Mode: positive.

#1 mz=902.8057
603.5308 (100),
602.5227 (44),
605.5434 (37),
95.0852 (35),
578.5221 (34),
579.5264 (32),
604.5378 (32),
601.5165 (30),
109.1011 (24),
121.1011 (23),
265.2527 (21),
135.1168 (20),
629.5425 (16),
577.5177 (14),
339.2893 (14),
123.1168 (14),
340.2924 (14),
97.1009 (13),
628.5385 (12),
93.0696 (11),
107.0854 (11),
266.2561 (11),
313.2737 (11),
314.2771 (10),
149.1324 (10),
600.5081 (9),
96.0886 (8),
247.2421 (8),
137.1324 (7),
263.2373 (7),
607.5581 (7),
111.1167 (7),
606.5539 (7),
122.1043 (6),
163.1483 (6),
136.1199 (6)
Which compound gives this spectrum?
Ion formula C57H106NO6+; adduct and structure open. The selected precursor is its M+2 isotope peak. Eluted at 1668 s.

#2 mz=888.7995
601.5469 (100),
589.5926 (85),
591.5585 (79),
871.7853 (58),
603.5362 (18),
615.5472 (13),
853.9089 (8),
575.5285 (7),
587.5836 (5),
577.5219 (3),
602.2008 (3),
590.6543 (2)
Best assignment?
Ion formula C56H106NO6+; adduct and structure open. Class: Glycerolipids. Confidence 0.95. Eluted at 1669 s.
Peak assignments: m/z 589.5926 C40H77O2+ | m/z 603.5362 C39H71O4+

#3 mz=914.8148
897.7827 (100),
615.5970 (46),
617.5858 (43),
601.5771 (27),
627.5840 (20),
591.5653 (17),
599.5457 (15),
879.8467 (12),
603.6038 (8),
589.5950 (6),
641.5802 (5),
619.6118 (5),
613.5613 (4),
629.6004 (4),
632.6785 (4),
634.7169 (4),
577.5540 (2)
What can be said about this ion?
Ion formula C58H108NO6+; adduct and structure open. This scan alone may not settle the call. Eluted at 1671 s.

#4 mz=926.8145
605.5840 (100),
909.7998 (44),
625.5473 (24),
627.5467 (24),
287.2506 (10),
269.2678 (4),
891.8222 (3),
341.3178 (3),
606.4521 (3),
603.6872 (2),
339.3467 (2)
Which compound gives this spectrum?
Ion formula C59H108NO6+; adduct and structure open. This scan alone may not settle the call. Eluted at 1672 s.

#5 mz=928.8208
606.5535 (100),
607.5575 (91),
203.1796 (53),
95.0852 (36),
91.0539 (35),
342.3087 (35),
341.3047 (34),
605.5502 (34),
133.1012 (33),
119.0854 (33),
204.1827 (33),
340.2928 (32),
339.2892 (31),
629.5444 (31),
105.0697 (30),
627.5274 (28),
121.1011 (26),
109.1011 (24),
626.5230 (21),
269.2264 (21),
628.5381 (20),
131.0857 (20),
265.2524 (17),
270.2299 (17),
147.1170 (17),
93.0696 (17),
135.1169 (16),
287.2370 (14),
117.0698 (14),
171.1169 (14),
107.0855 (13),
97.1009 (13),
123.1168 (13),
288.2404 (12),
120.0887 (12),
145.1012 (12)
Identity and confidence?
Ion formula C59H108NO6+; adduct and structure open. The selected precursor is its M+2 isotope peak. Confidence 0.91. Eluted at 1672 s.

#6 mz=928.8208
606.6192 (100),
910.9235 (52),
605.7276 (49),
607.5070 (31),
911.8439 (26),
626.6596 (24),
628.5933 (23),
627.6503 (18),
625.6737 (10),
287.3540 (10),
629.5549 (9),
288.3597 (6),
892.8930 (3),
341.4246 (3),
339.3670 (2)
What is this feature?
Best ion formula, uncertain: C59H108NO6+. The selected precursor is its M+2 isotope peak. Eluted at 1672 s.

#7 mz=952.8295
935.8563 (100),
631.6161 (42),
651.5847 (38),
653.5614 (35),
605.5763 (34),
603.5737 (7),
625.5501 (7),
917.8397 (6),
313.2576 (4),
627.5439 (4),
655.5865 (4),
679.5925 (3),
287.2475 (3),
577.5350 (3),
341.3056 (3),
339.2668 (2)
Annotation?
Best ion formula, uncertain: C61H110NO6+. Eluted at 1672 s.

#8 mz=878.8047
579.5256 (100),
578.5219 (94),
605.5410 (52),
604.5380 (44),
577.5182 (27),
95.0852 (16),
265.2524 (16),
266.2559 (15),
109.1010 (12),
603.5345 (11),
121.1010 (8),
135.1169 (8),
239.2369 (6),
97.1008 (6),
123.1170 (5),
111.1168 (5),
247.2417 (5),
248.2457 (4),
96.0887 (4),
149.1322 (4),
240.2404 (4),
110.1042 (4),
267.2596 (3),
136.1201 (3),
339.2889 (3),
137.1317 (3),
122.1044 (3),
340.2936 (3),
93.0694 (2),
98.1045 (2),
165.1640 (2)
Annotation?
Best ion formula, uncertain: C55H106NO6+. The selected precursor is its M+2 isotope peak. Eluted at 1673 s.

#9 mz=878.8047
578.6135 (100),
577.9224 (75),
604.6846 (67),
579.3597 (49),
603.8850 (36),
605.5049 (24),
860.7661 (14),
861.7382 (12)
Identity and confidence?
Best ion formula, uncertain: C55H106NO6+. The selected precursor is its M+2 isotope peak. Eluted at 1674 s.

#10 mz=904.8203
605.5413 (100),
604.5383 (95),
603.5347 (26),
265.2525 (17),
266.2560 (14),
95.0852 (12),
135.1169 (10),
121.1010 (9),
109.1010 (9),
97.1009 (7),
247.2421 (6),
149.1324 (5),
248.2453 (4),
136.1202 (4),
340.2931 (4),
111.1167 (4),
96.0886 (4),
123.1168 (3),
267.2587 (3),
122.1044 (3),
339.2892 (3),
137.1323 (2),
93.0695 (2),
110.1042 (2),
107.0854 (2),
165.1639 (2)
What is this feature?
Best ion formula, uncertain: C57H108NO6+. The selected precursor is its M+2 isotope peak. Eluted at 1674 s.

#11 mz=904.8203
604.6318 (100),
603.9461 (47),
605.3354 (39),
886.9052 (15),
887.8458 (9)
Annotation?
Best ion formula, uncertain: C57H108NO6+. The selected precursor is its M+2 isotope peak. Eluted at 1674 s.

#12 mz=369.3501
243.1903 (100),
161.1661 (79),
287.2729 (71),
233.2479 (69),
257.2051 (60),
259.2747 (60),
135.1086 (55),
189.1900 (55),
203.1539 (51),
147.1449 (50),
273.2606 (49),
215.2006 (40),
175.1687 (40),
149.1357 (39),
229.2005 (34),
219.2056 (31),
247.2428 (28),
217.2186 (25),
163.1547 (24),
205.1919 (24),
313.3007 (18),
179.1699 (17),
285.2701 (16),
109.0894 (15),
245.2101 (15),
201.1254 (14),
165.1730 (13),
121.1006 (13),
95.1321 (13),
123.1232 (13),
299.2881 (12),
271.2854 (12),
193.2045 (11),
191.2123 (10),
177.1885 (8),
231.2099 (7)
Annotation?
Best ion formula, uncertain: C27H45+. This scan alone may not settle the call. Much of the strong signal is not assigned to this ion. Eluted at 1676 s.

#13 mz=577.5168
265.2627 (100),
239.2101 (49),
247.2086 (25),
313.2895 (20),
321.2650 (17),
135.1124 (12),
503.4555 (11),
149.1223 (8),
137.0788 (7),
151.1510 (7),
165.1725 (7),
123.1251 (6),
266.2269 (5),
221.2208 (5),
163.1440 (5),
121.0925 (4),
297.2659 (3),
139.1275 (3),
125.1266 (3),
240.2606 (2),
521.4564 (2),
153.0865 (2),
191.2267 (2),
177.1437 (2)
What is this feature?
Ion formula C37H69O4+; adduct and structure open. This scan alone may not settle the call. Much of the strong signal is not assigned to this ion. Eluted at 1677 s.

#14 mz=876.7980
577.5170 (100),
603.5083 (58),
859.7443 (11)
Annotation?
Best ion formula, uncertain: C55H106NO6+. Eluted at 1678 s.
Peak assignments: m/z 577.5170 C37H69O4+

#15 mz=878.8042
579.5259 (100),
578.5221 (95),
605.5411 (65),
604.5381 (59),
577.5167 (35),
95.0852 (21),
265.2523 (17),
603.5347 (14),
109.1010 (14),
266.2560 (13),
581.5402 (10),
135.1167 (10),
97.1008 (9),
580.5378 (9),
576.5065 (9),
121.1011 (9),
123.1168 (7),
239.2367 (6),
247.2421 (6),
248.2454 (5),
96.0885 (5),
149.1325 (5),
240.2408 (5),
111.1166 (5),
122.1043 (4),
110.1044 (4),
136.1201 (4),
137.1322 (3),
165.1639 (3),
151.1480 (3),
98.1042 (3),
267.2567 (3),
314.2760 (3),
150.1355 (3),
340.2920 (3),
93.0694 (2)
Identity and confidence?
Best ion formula, uncertain: C55H106NO6+. The selected precursor is its M+2 isotope peak. Eluted at 1682 s.

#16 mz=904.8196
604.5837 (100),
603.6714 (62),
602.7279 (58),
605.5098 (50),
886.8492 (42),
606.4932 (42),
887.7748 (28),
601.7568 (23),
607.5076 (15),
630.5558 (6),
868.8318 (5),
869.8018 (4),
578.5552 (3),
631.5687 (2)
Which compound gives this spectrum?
Best ion formula, uncertain: C57H108NO6+. The selected precursor is its M+2 isotope peak. Eluted at 1683 s.

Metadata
Sample origin: Homo sapiens
Material: plasma
Method: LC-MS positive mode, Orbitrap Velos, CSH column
Extract: modified Folch chloroform/methanol
Dataset: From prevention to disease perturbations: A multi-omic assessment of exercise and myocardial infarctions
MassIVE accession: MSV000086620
